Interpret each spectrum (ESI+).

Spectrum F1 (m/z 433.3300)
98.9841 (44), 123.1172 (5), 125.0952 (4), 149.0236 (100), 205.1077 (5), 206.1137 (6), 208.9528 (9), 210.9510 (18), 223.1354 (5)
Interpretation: Tentative composition C27H45O4+. (p = 0.58). RT = 15.9 min.
Peak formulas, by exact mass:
149.0236: C8H5O3+
123.1172: C9H15+
Possible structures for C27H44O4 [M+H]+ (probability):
2-O-decyl 1-O-nonyl benzene-1,2-dicarboxylate, CCCCCCCCCCOC(=O)c1ccccc1C(=O)OCCCCCCCCC (0.16)
other (0.84)

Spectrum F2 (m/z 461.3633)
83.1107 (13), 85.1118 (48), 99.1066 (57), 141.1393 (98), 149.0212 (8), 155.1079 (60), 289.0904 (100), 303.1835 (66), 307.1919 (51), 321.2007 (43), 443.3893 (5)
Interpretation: The ion is C29H49O4+. This scan alone may not settle the call. Much of the strong signal is not assigned to this ion. RT = 16.0 min

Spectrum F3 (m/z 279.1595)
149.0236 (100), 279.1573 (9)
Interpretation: [M+H]+ of C16H22O4; a weak lead is Dibutyl phthalate, CCCCOC(=O)c1ccccc1C(=O)OCCCC or something close to it. Likely class: Benzene and substituted derivatives. (p = 0.53). RT = 16.0 min.
Peak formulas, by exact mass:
279.1573: C16H23O4+ precursor
149.0236: C8H5O3+
Possible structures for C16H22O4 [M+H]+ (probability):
Dibutyl phthalate, CCCCOC(=O)c1ccccc1C(=O)OCCCC (0.53)
Diisobutyl phthalate, CC(C)COC(=O)c1ccccc1C(=O)OCC(C)C (0.06)
Octyl hydrogen phthalate, CCCCCCCCOC(=O)c1ccccc1C(=O)O (0.06)
other (0.35)

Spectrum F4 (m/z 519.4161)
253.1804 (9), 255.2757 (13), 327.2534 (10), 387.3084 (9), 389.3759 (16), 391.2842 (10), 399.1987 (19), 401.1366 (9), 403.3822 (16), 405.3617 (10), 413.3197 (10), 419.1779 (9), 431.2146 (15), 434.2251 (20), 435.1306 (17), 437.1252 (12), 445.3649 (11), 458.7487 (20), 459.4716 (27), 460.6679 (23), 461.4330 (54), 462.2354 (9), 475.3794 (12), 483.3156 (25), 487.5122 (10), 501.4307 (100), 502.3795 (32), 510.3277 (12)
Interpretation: Tentative composition C31H55N2O4+. This scan alone may not settle the call. RT = 16.0 min

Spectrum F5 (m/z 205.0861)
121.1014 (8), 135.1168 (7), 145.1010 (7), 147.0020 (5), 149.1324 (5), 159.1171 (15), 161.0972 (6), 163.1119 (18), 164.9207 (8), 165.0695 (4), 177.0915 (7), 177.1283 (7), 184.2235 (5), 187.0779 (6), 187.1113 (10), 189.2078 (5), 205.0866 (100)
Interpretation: Tentative composition C12H13O3+. RT = 16.0 min

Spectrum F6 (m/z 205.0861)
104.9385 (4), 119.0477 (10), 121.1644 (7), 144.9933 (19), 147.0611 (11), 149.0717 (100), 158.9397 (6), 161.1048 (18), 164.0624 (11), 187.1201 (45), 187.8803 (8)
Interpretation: Tentative composition C12H13O3+. This scan alone may not settle the call. Much of the strong signal is not assigned to this ion. RT = 16.1 min

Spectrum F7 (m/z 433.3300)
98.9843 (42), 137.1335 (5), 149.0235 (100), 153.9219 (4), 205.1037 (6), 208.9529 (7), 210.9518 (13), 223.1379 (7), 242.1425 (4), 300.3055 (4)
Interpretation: Tentative composition C27H45O4+. (p = 0.58). RT = 16.1 min.
Peak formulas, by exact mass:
149.0235: C8H5O3+
137.1335: C10H17+
Possible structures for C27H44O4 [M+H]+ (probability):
2-O-decyl 1-O-nonyl benzene-1,2-dicarboxylate, CCCCCCCCCCOC(=O)c1ccccc1C(=O)OCCCCCCCCC (0.16)
other (0.84)

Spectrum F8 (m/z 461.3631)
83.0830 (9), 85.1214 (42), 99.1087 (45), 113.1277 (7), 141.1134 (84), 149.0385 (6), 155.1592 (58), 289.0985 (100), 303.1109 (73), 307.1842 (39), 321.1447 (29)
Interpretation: The ion is C29H49O4+. This scan alone may not settle the call. Much of the strong signal is not assigned to this ion. RT = 16.2 min

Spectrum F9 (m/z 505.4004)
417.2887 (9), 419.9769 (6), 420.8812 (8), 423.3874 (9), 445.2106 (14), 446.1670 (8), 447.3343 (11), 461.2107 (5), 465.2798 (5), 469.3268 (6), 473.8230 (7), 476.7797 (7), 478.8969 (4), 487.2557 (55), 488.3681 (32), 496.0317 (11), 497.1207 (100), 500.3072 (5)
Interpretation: Tentative composition C30H53N2O4+. This scan alone may not settle the call. Much of the strong signal is not assigned to this ion. RT = 16.2 min

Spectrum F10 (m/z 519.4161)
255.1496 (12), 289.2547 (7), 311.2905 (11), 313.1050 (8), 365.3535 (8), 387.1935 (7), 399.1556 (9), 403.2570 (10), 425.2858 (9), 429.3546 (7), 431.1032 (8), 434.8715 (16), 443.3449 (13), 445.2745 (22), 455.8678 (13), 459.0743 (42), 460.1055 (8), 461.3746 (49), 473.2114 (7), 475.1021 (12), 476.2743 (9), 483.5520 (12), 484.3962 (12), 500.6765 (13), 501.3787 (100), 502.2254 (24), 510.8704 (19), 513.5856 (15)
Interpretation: Tentative composition C31H55N2O4+. This scan alone may not settle the call. RT = 16.2 min

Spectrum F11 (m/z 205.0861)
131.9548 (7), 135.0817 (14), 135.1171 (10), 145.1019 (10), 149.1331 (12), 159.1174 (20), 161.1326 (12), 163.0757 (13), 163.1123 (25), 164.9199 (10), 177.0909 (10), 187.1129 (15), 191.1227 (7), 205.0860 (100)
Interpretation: The ion is C12H13O3+. This scan alone may not settle the call. RT = 16.2 min

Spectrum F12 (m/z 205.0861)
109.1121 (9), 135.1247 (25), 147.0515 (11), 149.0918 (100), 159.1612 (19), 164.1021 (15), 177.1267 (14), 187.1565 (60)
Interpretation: Tentative composition C12H13O3+. This scan alone may not settle the call. Much of the strong signal is not assigned to this ion. RT = 16.2 min

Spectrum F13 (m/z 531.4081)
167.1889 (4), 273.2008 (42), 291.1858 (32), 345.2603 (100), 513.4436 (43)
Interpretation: The ion is C30H59O5S+. This scan alone may not settle the call. Much of the strong signal is not assigned to this ion. RT = 16.4 min

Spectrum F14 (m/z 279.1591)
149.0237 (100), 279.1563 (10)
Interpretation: Ion C16H23O4+, likely [M+H]+ of C16H22O4; structure open. (p = 0.78). RT = 16.4 min.
Peak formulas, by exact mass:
279.1563: C16H23O4+ precursor
149.0237: C8H5O3+
Possible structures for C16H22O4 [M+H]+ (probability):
Octyl hydrogen phthalate, CCCCCCCCOC(=O)c1ccccc1C(=O)O (0.28)
Dibutyl phthalate, CCCCOC(=O)c1ccccc1C(=O)OCCCC (0.06)
Diisobutyl phthalate, CC(C)COC(=O)c1ccccc1C(=O)OCC(C)C (0.05)
other (0.61)

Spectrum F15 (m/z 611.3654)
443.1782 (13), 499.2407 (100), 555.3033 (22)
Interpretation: Tentative composition C40H52O3P+. (p = 0.66). RT = 16.4 min.
Peak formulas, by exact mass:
555.3033: C36H44O3P+
499.2407: C32H36O3P+
443.1782: C28H28O3P+
Possible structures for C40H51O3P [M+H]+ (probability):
CC(C)(C)c1ccc(OP(Oc2ccc(-c3ccccc3)cc2)Oc2ccc(C(C)(C)C)cc2C(C)(C)C)c(C(C)(C)C)c1 (in silico) (0.10)
other (0.90)

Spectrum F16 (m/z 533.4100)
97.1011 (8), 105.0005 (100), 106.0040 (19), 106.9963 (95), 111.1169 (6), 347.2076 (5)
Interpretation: Small ions: 111.1169 C8H15+, 97.1011 C7H13+. Formula: undetermined. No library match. RT = 16.4 min

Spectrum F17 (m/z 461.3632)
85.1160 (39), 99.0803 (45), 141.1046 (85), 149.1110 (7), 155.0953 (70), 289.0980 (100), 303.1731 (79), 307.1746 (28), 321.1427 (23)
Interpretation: The ion is C29H49O4+. This scan alone may not settle the call. Much of the strong signal is not assigned to this ion. RT = 16.5 min

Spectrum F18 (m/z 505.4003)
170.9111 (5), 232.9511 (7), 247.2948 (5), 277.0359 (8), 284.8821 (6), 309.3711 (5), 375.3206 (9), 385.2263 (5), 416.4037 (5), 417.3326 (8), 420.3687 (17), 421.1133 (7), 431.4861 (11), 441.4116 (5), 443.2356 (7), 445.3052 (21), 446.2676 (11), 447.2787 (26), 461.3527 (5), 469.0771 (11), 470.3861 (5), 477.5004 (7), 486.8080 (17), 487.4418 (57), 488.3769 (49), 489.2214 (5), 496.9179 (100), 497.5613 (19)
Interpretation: Tentative composition C30H53N2O4+. This scan alone may not settle the call. RT = 16.5 min

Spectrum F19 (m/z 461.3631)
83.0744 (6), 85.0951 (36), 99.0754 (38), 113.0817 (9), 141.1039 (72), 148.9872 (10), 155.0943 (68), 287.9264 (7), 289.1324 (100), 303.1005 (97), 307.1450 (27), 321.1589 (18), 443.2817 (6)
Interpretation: The ion is C29H49O4+. This scan alone may not settle the call. Much of the strong signal is not assigned to this ion. RT = 16.6 min

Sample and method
Instrument: LTQ Velos ETD
Sample: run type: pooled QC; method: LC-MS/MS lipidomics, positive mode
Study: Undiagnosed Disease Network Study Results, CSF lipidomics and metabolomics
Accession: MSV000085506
